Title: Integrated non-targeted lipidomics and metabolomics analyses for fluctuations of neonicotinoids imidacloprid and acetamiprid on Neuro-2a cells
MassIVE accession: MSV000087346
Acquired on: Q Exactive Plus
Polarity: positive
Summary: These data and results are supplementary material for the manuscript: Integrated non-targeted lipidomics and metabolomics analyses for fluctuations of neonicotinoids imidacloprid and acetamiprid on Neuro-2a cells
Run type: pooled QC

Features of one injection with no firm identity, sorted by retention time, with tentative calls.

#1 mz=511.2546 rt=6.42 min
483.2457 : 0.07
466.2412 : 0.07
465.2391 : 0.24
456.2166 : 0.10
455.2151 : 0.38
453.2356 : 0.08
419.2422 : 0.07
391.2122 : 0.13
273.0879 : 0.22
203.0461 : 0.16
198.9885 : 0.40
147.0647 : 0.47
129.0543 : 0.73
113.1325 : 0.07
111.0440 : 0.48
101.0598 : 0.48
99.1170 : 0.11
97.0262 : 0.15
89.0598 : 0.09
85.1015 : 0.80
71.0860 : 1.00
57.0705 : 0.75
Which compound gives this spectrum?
By mass alone: 129.0543 C6H9O3+, 113.1325 C8H17+, 111.0440 C6H7O2+, 101.0598 C5H9O2+, 99.1170 C7H15+, 89.0598 C4H9O2+, 85.1015 C6H13+, 71.0860 C5H11+. No formula scored well. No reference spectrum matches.

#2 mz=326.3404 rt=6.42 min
326.3405 : 1.00 = C21H44NO+ precursor
257.2661 : 0.03
256.2627 : 0.23 = C16H34NO+ loss of C5H10
98.9843 : 0.04
89.0599 : 0.01
88.0759 : 0.01 = C4H10NO+
71.0860 : 0.01 = C5H11+
57.0705 : 0.01 = C4H9+
Which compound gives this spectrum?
Likely formula C21H43NO ([M+H]+, ion C21H44NO+). Likely class: Fatty Acyls.
Chance of each structure for C21H43NO [M+H]+: amylamine-C16:0, CCCCCCCCCCCCCCCC(=O)NCCCCC (0.16); N-(3-methylbutyl)hexadecanamide, CCCCCCCCCCCCCCCC(=O)NCCC(C)C (0.10); CCCCCCCCCCCCCCCC(=O)NCC(C)CC (in silico) (0.06); not listed (0.68)

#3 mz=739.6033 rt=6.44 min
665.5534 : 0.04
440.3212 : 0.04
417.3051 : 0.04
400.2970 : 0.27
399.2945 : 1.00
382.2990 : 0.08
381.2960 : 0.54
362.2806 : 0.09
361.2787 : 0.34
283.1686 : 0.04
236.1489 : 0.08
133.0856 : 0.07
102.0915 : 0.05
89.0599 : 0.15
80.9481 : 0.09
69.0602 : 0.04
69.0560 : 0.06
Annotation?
Ion formula C42H84NaO8+; adduct and structure open. Much of the strong signal is not assigned to this ion.

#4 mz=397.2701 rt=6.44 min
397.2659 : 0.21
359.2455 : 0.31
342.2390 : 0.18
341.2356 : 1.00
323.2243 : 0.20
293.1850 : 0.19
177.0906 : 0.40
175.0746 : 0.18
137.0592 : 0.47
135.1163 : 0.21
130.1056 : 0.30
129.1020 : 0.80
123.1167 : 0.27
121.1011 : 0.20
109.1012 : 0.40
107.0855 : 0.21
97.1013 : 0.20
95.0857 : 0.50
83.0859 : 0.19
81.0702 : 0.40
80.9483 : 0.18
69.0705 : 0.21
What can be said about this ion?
By mass alone: 135.1163 C10H15+, 129.1020 C6H13N2O+, 109.1012 C8H13+, 107.0855 C8H11+, 97.1013 C7H13+, 95.0857 C7H11+, 83.0859 C6H11+, 81.0702 C6H9+. No formula scored well. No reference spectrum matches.

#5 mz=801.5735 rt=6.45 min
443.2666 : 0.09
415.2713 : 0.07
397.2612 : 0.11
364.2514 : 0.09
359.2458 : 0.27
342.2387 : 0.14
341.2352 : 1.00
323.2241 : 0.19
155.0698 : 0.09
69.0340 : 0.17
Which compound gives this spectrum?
By mass alone: 155.0698 C8H11O3+, 69.0340 C4H5O+. No formula scored well. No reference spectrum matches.

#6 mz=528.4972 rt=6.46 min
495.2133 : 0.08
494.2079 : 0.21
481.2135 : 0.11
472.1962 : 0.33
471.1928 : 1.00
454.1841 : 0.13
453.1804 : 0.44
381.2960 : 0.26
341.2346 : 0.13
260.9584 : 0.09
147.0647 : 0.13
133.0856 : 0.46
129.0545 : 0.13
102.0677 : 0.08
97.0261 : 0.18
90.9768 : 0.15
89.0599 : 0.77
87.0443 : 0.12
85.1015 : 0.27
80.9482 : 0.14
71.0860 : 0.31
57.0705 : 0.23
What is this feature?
Best ion formula, uncertain: C32H66NO4+. This ion alone may not settle the call. Much of the strong signal is not assigned to this ion.

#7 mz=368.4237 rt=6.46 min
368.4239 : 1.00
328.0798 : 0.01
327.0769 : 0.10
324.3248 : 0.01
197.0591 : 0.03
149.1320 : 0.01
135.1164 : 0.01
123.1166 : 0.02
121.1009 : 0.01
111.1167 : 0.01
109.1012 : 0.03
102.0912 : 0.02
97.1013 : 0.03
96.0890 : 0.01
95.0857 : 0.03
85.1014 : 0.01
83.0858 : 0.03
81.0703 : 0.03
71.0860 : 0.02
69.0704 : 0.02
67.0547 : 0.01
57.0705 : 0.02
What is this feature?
Best ion formula, uncertain: C25H54N+. This spectrum alone may not be enough to confirm it.

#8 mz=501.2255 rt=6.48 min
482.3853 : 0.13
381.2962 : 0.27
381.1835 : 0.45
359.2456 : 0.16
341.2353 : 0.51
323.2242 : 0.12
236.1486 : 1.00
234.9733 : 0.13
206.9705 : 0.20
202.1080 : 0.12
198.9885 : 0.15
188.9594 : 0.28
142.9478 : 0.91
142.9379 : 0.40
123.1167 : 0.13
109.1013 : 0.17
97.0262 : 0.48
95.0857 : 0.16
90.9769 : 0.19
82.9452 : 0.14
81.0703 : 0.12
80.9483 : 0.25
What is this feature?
By mass alone: 109.1013 C8H13+, 95.0857 C7H11+, 81.0703 C6H9+. No formula scored well. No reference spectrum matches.
